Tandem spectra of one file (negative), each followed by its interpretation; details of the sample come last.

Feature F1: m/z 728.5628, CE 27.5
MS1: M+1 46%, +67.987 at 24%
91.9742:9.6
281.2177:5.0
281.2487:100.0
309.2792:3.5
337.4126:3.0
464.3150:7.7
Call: Best ion formula, uncertain: C41H79NO7P-. This scan alone may not settle the call. RT 870 s.
Assigned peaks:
281.2487 C18H33O2-
464.3150 C23H47NO6P-

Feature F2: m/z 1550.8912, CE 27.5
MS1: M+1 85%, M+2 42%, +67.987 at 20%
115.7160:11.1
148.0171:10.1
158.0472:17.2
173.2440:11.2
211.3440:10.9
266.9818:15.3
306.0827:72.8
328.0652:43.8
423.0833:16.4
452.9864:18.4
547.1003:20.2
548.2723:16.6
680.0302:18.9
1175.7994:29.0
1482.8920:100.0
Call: Tentatively CCCCCCCCCCCCCC=CC(O)C(COC1OC(CO)C(OC2OC(CO)C(OC3OC(CO)C(O)C(O)C3NC(C)=O)C(OC3(C(=O)O)CC(O)C(NC(=O)CO)C(C(O)C(O)CO)O3)C2O)C(O)C1O)NC(=O)CCCCCCCCCCCCCCCCCCCCCCC or a related isomer (C73H133N3O27, [M-H+HCOONa]-). This ion alone may not settle the call. RT 894 s.
Assigned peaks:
158.0472 C6H8NO4-

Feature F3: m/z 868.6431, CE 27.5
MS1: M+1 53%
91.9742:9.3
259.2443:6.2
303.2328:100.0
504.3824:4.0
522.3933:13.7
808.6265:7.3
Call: Probably PC O-40:4, C48H90NO7P, as [M+HCOO]-. RT 885 s.
Assigned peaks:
259.2443 C19H31-
303.2328 C20H31O2-
504.3824 C27H55NO5P-
522.3933 C27H57NO6P-
808.6265 C47H87NO7P- (C2H4O2 lost)

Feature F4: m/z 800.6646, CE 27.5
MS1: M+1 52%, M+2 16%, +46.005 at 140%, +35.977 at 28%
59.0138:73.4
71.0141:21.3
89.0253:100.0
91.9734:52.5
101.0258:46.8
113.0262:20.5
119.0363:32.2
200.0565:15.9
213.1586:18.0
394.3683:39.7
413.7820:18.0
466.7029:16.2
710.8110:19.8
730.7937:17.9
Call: Tentatively the lipid HexCer 40:0;O3 (C46H91NO9, [M-H]-). RT 877 s.
Assigned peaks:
59.0138 C2H3O2-
71.0141 C3H3O2-
89.0253 C3H5O3-
101.0258 C4H5O3-
119.0363 C4H7O4-
200.0565 C8H10NO5-
394.3683 C25H48NO2-

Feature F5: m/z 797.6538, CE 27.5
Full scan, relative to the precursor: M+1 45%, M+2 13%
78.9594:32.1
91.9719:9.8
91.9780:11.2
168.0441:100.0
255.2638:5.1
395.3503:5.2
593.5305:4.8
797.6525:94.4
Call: Probably SM 41:2;O2, C46H91N2O6P, as [M-H]-. RT 906 s.
Assigned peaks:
78.9594 O3P-
168.0441 C4H11NO4P-
797.6525 C46H90N2O6P- precursor

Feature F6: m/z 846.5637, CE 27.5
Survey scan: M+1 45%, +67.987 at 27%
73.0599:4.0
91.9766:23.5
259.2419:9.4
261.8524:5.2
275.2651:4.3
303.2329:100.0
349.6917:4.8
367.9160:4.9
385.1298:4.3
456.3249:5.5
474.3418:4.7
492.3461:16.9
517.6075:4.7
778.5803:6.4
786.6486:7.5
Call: Probably PE O-40:5, C45H82NO7P, as [M-H+HCOONa]-. This ion alone may not settle the call. RT 885 s.

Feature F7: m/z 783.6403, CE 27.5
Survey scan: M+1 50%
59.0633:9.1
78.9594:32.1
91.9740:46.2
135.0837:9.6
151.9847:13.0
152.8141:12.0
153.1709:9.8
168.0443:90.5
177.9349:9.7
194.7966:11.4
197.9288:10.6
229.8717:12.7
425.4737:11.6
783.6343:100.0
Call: Best ion formula, uncertain: C45H88N2O6P-. This ion alone may not settle the call. RT 870 s.

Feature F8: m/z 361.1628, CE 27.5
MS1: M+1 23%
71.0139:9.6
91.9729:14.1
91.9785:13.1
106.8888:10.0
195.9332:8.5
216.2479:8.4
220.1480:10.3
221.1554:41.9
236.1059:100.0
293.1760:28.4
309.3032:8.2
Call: C18H26NaO6-; most likely C17H26O4 as [M-H+HCOONa]-. No structure assigned. This ion alone may not settle the call. RT 888 s.
Assigned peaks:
71.0139 C3H3O2-
220.1480 C14H20O2-•
221.1554 C14H21O2-
236.1059 C13H16O4-•

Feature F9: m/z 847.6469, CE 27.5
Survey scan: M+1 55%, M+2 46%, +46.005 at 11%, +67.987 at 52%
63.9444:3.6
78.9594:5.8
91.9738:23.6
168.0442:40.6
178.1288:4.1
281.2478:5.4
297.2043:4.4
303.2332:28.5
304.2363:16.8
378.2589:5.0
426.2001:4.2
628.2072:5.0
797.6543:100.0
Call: Probably SM 42:2;O2, C47H93N2O6P, as [M+Cl]-. RT 885 s.
Assigned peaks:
281.2478 C18H33O2-
303.2332 C20H31O2-

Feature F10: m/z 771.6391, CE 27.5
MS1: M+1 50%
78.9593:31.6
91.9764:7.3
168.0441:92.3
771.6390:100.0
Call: C44H88N2O6P-; most likely C44H89N2O6P as [M-H]-. No structure assigned. RT 906 s.
Assigned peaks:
78.9593 O3P-
168.0441 C4H11NO4P-
771.6390 C44H88N2O6P- precursor

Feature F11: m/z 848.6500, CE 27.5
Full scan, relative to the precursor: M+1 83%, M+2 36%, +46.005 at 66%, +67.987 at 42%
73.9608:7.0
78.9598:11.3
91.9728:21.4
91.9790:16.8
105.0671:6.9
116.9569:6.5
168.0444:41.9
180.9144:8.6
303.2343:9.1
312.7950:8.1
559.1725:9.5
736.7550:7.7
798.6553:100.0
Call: Best ion formula, uncertain: C47H93ClN2O6P-. The selected precursor is its M+1 isotope peak. RT 886 s.

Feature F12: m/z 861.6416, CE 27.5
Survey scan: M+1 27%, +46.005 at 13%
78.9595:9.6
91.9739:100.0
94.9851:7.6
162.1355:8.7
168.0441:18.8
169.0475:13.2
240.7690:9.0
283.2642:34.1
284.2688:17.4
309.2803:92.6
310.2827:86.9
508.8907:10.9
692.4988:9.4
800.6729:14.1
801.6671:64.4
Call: Ion formula C47H91NO10P-; adduct and structure open. The selected precursor is its M+1 isotope peak. RT 895 s.

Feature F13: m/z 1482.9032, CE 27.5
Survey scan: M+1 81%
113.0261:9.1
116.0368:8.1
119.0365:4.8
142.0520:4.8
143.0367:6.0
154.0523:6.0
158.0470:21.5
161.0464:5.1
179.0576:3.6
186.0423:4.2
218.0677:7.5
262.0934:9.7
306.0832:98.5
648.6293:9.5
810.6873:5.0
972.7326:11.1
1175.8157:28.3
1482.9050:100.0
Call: Best ion formula, uncertain: C73H132N3O27-. RT 891 s.
Assigned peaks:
116.0368 C4H6NO3-
119.0365 C4H7O4-
142.0520 C6H8NO3-
143.0367 C6H7O4-
154.0523 C7H8NO3-
158.0470 C6H8NO4-
161.0464 C6H9O5-
186.0423 C7H8NO5-
218.0677 C8H12NO6-
262.0934 C10H16NO7-
306.0832 C11H16NO9-
1482.9050 C73H132N3O27- precursor

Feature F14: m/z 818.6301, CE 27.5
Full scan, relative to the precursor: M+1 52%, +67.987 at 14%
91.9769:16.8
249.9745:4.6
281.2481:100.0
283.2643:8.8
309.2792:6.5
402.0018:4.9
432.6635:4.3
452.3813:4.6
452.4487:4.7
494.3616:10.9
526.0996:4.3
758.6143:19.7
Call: Tentatively the lipid PC O-36:1 (C44H88NO7P, [M+HCOO]-). RT 877 s.
Assigned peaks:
281.2481 C18H33O2-
283.2643 C18H35O2-
309.2792 C20H37O2-
452.4487 C29H58NO2-
494.3616 C25H53NO6P-

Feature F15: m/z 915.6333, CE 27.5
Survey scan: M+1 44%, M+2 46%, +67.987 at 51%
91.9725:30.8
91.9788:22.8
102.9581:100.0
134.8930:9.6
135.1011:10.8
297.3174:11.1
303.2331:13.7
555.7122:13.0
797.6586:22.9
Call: Best ion formula, uncertain: C48H94ClN2NaO8P-. This ion alone may not settle the call. RT 886 s.
Assigned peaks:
297.3174 C20H41O-

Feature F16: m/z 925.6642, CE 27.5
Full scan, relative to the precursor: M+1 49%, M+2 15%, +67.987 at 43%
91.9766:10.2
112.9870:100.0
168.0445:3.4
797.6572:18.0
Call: Best ion formula, uncertain: C49H95N2NaO10P-. This ion alone may not settle the call. RT 906 s.
Assigned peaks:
112.9870 C2H2NaO4-

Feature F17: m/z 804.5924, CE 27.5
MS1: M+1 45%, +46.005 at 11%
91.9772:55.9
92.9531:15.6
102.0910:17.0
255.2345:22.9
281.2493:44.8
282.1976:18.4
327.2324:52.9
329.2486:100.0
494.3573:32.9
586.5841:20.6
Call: C47H83NO7P-; most likely C47H84NO7P as [M-H]-. No structure assigned. Likely class: Glycerophospholipids. This scan alone may not settle the call. RT 891 s.
Assigned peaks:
255.2345 C16H31O2-
281.2493 C18H33O2-
329.2486 C22H33O2-
494.3573 C29H51O4P-•

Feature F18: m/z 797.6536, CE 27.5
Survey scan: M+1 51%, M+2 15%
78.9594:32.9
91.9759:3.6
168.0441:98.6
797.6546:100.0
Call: C46H90N2O6P-; most likely C46H91N2O6P as [M-H]-. No structure assigned. RT 885 s.
Assigned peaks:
78.9594 O3P-
168.0441 C4H11NO4P-
797.6546 C46H90N2O6P- precursor

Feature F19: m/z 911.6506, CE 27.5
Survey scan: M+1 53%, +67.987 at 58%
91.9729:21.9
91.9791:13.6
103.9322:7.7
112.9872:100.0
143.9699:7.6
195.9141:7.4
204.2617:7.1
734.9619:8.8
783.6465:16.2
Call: Best ion formula, uncertain: C48H93N2NaO10P-. This ion alone may not settle the call. RT 876 s.

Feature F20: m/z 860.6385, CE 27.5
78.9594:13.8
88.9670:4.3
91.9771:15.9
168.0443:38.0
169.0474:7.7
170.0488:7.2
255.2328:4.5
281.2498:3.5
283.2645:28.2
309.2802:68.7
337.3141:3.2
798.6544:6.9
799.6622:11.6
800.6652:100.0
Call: Ion formula C47H91NO10P-; adduct and structure open. Likely class: Glycerophospholipids. The spectrum may be mixed. RT 895 s.
Assigned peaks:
78.9594 O3P-
168.0443 C4H11NO4P-
255.2328 C16H31O2-
283.2645 C18H35O2-
309.2802 C20H37O2-

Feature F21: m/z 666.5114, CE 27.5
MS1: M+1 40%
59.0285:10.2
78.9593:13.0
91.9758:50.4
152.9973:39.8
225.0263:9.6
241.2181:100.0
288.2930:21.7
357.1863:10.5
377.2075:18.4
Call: Ranked ion formulas (unconfirmed): C35H73NO8P- 0.30. RT 888 s.

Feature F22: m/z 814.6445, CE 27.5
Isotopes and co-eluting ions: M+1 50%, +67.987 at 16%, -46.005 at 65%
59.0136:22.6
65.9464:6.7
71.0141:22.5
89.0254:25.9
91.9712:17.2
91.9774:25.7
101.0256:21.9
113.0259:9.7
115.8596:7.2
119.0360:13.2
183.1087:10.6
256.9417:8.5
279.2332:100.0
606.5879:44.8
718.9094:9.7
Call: Best ion formula, uncertain: C46H88NO10-. This ion alone may not settle the call. RT 870 s.
Assigned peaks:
59.0136 C2H3O2-
71.0141 C3H3O2-
89.0254 C3H5O3-
101.0256 C4H5O3-
113.0259 C5H5O3-
119.0360 C4H7O4-
279.2332 C18H31O2-
606.5879 C39H76NO3-

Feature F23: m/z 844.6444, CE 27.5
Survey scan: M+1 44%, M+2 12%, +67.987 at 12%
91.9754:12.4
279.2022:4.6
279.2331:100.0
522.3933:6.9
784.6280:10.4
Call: Probably PC O-38:2, C46H90NO7P, as [M+HCOO]-. RT 906 s.
Assigned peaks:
279.2331 C18H31O2-
522.3933 C27H57NO6P-
784.6280 C45H87NO7P- (C2H4O2 lost)

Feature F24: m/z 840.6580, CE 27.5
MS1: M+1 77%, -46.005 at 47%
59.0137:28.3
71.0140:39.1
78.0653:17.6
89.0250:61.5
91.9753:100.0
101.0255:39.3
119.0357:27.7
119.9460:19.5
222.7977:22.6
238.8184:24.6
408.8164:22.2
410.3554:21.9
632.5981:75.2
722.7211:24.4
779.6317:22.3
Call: Best ion formula, uncertain: C48H90NO10-. RT 895 s.
Assigned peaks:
59.0137 C2H3O2-
71.0140 C3H3O2-
89.0250 C3H5O3-
101.0255 C4H5O3-
119.0357 C4H7O4-
410.3554 C29H46O-•
632.5981 C41H78NO3-
779.6317 C46H85NO8-•

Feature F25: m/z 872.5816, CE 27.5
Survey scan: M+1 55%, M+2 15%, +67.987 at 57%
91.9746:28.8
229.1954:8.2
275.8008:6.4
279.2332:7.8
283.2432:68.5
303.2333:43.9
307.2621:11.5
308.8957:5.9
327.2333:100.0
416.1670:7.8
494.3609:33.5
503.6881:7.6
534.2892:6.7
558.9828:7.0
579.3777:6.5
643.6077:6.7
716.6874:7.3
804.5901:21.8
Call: Probably PE O-42:6, C47H84NO7P, as [M-H+HCOONa]-. This ion alone may not settle the call. RT 876 s.
Assigned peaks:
307.2621 C18H36NaO2-
534.2892 C25H45NO9P-

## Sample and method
Species: Mus musculus
Acquired on: Thermo Q Exactive Orbitrap
Study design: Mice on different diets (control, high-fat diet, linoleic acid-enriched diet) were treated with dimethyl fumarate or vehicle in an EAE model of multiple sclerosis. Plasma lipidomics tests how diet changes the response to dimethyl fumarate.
Material: blood plasma
Medium: control diet
Treatment: vehicle
Run details: chromatography: Reversed phase; Thermo Acclaim C30 (150 x 2.1mm,3um); sample source: Plasma
Title: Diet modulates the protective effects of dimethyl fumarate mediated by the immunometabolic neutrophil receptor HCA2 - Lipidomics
